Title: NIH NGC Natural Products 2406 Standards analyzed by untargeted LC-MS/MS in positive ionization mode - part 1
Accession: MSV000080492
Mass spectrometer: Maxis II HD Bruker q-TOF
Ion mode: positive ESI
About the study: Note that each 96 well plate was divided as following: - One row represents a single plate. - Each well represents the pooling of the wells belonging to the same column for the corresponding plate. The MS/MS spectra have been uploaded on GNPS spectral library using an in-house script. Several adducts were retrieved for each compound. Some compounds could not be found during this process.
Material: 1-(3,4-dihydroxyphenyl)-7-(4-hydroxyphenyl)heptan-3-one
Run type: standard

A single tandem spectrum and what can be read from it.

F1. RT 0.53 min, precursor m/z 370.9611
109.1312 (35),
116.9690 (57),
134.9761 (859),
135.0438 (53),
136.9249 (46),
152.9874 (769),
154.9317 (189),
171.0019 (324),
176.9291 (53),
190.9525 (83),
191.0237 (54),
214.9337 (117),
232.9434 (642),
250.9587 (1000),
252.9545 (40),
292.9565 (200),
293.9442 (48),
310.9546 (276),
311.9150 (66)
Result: Likely inorganic or metal-containing ion.
